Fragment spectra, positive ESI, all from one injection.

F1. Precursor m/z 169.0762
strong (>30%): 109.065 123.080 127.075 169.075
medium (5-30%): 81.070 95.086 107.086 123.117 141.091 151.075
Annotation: Low-mass fragments fit 107.086 C8H11+, 95.086 C7H11+, 81.070 C6H9+. RT = 3.8 min

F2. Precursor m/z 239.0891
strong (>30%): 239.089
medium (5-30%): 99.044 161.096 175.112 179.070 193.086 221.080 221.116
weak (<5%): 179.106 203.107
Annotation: C10H16NaO5+; most likely C10H16O5 as [M+Na]+. No structure assigned. RT = 3.8 min.
Peak assignments: 99.044 C5H7O2+ | 179.070 C10H11O3+ | 239.089 precursor

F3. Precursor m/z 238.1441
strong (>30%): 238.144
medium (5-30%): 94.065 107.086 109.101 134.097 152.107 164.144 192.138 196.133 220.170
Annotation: The ion is C13H20NO3+. RT = 4.3 min.
Peak assignments: 94.065 C6H8N+ | 107.086 C8H11+ | 109.101 C8H13+ | 134.097 C9H12N+ | 152.107 C9H14NO+ | 164.144 C11H18N+ | 192.138 C12H18NO+ | 196.133 C11H18NO2+ | 238.144 precursor

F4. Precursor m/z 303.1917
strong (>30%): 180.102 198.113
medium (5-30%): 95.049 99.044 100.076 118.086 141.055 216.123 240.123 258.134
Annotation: Best ion formula, uncertain: C14H27N2O5+. RT = 3.6 min.
Peak assignments: 95.049 C6H7O+ | 99.044 C5H7O2+ | 100.076 C5H10NO+ | 118.086 C5H12NO2+ | 141.055 C7H9O3+ | 198.113 C10H16NO3+ | 216.123 C10H18NO4+ | 240.123 C12H18NO4+ | 258.134 C12H20NO5+

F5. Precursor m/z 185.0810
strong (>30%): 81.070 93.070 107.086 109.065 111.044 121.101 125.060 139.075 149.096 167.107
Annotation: The ion is C9H13O4+. RT = 3.8 min.
Peak assignments: 81.070 C6H9+ | 93.070 C7H9+ | 107.086 C8H11+ | 109.065 C7H9O+ | 111.044 C6H7O2+ | 125.060 C7H9O2+ | 139.075 C8H11O2+

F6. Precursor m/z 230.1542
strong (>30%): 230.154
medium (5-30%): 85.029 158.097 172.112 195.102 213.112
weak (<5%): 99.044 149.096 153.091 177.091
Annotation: Best ion formula, uncertain: C15H20NO+. RT = 4.1 min.
Peak assignments: 149.096 C10H13O+ | 158.097 C11H12N+ | 172.112 C12H14N+ | 230.154 precursor

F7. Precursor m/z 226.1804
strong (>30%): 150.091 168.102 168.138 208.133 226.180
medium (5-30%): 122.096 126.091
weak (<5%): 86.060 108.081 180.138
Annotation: Best ion formula, uncertain: C13H24NO2+. RT = 3.6 min

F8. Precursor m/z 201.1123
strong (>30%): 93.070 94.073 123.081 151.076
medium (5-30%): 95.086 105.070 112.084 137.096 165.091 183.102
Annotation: C10H17O4+; most likely C10H16O4 as [M+H]+. No structure assigned. RT = 5.1 min.
Peak assignments: 93.070 C7H9+ | 95.086 C7H11+ | 105.070 C8H9+ | 137.096 C9H13O+ | 151.076 C9H11O2+ | 165.091 C10H13O2+ | 183.102 C10H15O3+

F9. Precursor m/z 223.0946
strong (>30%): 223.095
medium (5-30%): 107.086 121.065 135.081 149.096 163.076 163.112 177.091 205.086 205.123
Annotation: C10H16NaO4+; most likely C10H16O4 as [M+Na]+. No structure assigned. RT = 4.2 min.
Possible structures for C10H16O4 [M+Na]+ (probability): 0.10 Camphoric acid, CC1(C(=O)O)CCC(C(=O)O)C1(C)C | 0.90 something else
Peak assignments: 107.086 C8H11+ | 121.065 C8H9O+ | 135.081 C9H11O+ | 149.096 C10H13O+ | 163.076 C10H11O2+ | 223.095 precursor

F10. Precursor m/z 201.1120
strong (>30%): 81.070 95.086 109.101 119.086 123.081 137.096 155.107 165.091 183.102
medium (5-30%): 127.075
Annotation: The ion is C10H17O4+. A better scan would help confirm this. RT = 4.7 min.
Possible structures for C10H18O5 [M+H-H2O]+ (probability): 0.30 8-(2-hydroxyethoxy)-8-oxooctanoic acid, O=C(O)CCCCCCC(=O)OCCO | 0.70 something else
Peak assignments: 81.070 C6H9+ | 95.086 C7H11+ | 109.101 C8H13+ | 119.086 C9H11+ | 127.075 C7H11O2+ | 137.096 C9H13O+ | 155.107 C9H15O2+ | 165.091 C10H13O2+ | 183.102 C10H15O3+

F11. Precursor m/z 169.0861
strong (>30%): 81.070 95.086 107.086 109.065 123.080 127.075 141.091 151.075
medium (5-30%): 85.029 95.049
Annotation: The ion is C9H13O3+. A better scan would help confirm this. RT = 3.8 min.
Peak assignments: 81.070 C6H9+ | 85.029 C4H5O2+ | 95.049 C6H7O+ | 95.086 C7H11+ | 107.086 C8H11+ | 109.065 C7H9O+ | 127.075 C7H11O2+ | 141.091 C8H13O2+ | 151.075 C9H11O2+

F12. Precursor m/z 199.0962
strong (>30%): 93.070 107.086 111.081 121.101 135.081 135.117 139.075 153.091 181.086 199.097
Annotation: C10H15O4+; most likely C10H14O4 as [M+H]+. No structure assigned. RT = 4.7 min.
Peak assignments: 93.070 C7H9+ | 107.086 C8H11+ | 111.081 C7H11O+ | 135.081 C9H11O+ | 139.075 C8H11O2+ | 153.091 C9H13O2+ | 181.086 C10H13O3+ | 199.097 precursor

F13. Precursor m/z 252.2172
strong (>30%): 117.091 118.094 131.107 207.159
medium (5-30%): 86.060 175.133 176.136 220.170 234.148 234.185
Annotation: C12H30NO4+; most likely C12H26O4 as [M+NH4]+. No structure assigned. Likely class: Organooxygen compounds. RT = 4.5 min.
Peak assignments: 117.091 C6H13O2+ | 131.107 C7H15O2+ | 175.133 C9H19O3+ | 207.159 C10H23O4+

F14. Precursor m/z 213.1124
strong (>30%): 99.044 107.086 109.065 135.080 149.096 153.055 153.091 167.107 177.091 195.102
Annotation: C11H17O4+; most likely C11H16O4 as [M+H]+. No structure assigned. A better scan would help confirm this. RT = 3.5 min.
Peak assignments: 99.044 C5H7O2+ | 107.086 C8H11+ | 109.065 C7H9O+ | 135.080 C9H11O+ | 149.096 C10H13O+ | 153.055 C8H9O3+ | 153.091 C9H13O2+ | 167.107 C10H15O2+ | 177.091 C11H13O2+ | 195.102 C11H15O3+

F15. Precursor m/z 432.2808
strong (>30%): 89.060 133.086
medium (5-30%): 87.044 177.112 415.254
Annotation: [M+NH4]+ of C18H38O10, probably Nonaethylene glycol, OCCOCCOCCOCCOCCOCCOCCOCCOCCO. Likely class: Organooxygen compounds. RT = 3.7 min.
Possible structures for C18H38O10 [M+NH4]+ (probability): 0.72 Nonaethylene glycol, OCCOCCOCCOCCOCCOCCOCCOCCOCCO | 0.28 something else
Peak assignments: 87.044 C4H7O2+ | 89.060 C4H9O2+ (piece *CCOCCO) | 177.112 C8H17O4+ (piece *CCOCCOCCOCCO) | 415.254 C18H39O10+

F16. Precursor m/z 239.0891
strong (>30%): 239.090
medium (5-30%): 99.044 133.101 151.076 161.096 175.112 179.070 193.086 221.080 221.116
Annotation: Best ion formula, uncertain: C10H16NaO5+. RT = 3.7 min.
Peak assignments: 99.044 C5H7O2+ | 151.076 C9H11O2+ | 179.070 C10H11O3+ | 239.090 precursor

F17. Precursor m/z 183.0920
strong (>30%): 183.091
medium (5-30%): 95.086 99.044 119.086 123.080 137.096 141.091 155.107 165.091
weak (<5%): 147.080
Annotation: Low-mass fragments fit 119.086 C9H11+, 95.086 C7H11+. RT = 4.3 min

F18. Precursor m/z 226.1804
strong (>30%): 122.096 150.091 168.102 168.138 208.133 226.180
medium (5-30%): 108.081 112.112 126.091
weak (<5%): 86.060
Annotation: Best ion formula, uncertain: C13H24NO2+. RT = 3.5 min.
Peak assignments: 86.060 C4H8NO+ | 108.081 C7H10N+ | 112.112 C7H14N+ | 122.096 C8H12N+ | 126.091 C7H12NO+ | 168.102 C9H14NO2+ | 168.138 C10H18NO+ | 226.180 precursor

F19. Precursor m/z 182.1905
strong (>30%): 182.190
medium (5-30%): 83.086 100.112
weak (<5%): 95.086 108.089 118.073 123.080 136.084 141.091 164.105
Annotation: The ion is C12H24N+. A better scan would help confirm this. RT = 4.4 min.
Peak assignments: 83.086 C6H11+ | 95.086 C7H11+ | 100.112 C6H14N+ | 182.190 precursor

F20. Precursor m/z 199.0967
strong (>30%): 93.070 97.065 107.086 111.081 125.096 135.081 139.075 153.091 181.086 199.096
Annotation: C10H15O4+; most likely C10H14O4 as [M+H]+. No structure assigned. RT = 4.2 min.
Peak assignments: 93.070 C7H9+ | 97.065 C6H9O+ | 107.086 C8H11+ | 111.081 C7H11O+ | 125.096 C8H13O+ | 135.081 C9H11O+ | 139.075 C8H11O2+ | 153.091 C9H13O2+ | 181.086 C10H13O3+ | 199.096 precursor

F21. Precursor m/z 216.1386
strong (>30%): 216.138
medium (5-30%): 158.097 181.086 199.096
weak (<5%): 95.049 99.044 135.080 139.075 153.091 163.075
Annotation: C14H18NO+; most likely C14H17NO as [M+H]+. No structure assigned. RT = 3.8 min

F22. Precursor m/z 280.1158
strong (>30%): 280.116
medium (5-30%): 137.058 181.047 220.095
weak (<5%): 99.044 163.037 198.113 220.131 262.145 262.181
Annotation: Best ion formula, uncertain: C12H19NNaO5+. Another ion of the same compound would help confirm this. RT = 3.6 min.
Peak assignments: 99.044 C5H7O2+ | 137.058 C6H10NaO2+ | 163.037 C7H8NaO3+ | 181.047 C7H10NaO4+ | 198.113 C10H16NO3+ | 220.095 C10H15NNaO3+ | 280.116 precursor

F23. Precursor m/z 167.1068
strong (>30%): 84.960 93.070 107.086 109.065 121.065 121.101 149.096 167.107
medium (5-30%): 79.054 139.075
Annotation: C10H15O2+; most likely C10H14O2 as [M+H]+. No structure assigned. RT = 3.6 min.
Peak assignments: 79.054 C6H7+ | 93.070 C7H9+ | 107.086 C8H11+ | 109.065 C7H9O+ | 121.065 C8H9O+ | 139.075 C8H11O2+ | 149.096 C10H13O+ | 167.107 precursor

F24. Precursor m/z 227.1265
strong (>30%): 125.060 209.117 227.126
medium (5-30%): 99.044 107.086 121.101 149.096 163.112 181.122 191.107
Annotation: Best ion formula, uncertain: C10H20NaO4+. This spectrum alone may not be enough to confirm it. RT = 4.6 min

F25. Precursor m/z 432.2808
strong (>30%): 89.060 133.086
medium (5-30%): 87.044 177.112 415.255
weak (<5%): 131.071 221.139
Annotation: [M+NH4]+ of C18H38O10, probably Nonaethylene glycol, OCCOCCOCCOCCOCCOCCOCCOCCOCCO. Likely class: Organooxygen compounds. RT = 3.9 min.
Possible structures for C18H38O10 [M+NH4]+ (probability): 0.72 Nonaethylene glycol, OCCOCCOCCOCCOCCOCCOCCOCCOCCO | 0.28 something else
Peak assignments: 87.044 C4H7O2+ | 89.060 C4H9O2+ (piece *CCOCCO) | 177.112 C8H17O4+ (piece *CCOCCOCCOCCO) | 415.255 C18H39O10+

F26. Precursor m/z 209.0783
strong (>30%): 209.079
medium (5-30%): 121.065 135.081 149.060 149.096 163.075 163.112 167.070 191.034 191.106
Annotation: Best ion formula, uncertain: C9H14NaO4+. RT = 3.6 min.
Peak assignments: 121.065 C8H9O+ | 135.081 C9H11O+ | 149.060 C9H9O2+ | 167.070 C9H11O3+ | 209.079 precursor

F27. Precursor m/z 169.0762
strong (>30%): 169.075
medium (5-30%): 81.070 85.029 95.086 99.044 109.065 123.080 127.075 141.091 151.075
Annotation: Low-mass fragments fit 95.086 C7H11+, 81.070 C6H9+. RT = 3.9 min

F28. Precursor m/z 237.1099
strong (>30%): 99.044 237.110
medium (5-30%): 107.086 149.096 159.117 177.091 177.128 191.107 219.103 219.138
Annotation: Best ion formula, uncertain: C11H18NaO4+. RT = 4.9 min.
Peak assignments: 99.044 C5H7O2+ | 107.086 C8H11+ | 149.096 C10H13O+ | 177.091 C11H13O2+ | 237.110 precursor

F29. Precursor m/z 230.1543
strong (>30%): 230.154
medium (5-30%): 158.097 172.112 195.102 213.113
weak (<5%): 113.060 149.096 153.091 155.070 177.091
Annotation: Best ion formula, uncertain: C15H20NO+. RT = 4.2 min.
Peak assignments: 149.096 C10H13O+ | 158.097 C11H12N+ | 172.112 C12H14N+ | 230.154 precursor

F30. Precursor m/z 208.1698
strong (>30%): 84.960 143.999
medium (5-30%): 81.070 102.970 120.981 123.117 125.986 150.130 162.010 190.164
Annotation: Low-mass fragments fit 123.117 C9H15+, 81.070 C6H9+. RT = 4.1 min

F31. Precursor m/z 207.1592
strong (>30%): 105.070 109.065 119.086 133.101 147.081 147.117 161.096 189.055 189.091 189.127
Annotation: C10H23O4+; most likely C10H22O4 as [M+H]+. No structure assigned. Some main peaks are unassigned, so the spectrum may be mixed. RT = 4.7 min

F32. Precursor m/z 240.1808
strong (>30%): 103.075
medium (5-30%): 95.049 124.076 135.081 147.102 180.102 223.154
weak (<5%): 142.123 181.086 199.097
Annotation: Tentatively Tetraglyme, COCCOCCOCCOCCOC (C10H22O5, [M+NH4]+). Likely class: Organooxygen compounds. RT = 3.6 min.
Possible structures for C10H22O5 [M+NH4]+ (probability): 0.58 Tetraglyme, COCCOCCOCCOCCOC | 0.42 something else
Peak assignments: 95.049 C6H7O+ | 103.075 C5H11O2+ | 147.102 C7H15O3+ | 223.154 C10H23O5+

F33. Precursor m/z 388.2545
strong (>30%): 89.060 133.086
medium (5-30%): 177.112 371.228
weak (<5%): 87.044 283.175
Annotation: Tentatively Octaethylene glycol, OCCOCCOCCOCCOCCOCCOCCOCCO (C16H34O9, [M+NH4]+). Likely class: Organooxygen compounds. RT = 3.6 min.
Possible structures for C16H34O9 [M+NH4]+ (probability): 0.60 Octaethylene glycol, OCCOCCOCCOCCOCCOCCOCCOCCO | 0.40 something else
Peak assignments: 87.044 C4H7O2+ | 89.060 C4H9O2+ | 177.112 C8H17O4+ | 371.228 C16H35O9+

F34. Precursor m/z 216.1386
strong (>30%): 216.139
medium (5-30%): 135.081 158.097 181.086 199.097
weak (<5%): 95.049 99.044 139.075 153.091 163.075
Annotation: C14H18NO+; most likely C14H17NO as [M+H]+. No structure assigned. RT = 3.6 min

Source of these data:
Source given for the study: environmental samples
Instrument: Q Exactive
Study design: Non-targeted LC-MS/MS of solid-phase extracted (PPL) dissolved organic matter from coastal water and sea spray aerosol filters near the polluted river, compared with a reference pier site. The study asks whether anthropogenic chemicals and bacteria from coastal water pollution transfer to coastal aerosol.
Sample: material: aerosol filter extract
Data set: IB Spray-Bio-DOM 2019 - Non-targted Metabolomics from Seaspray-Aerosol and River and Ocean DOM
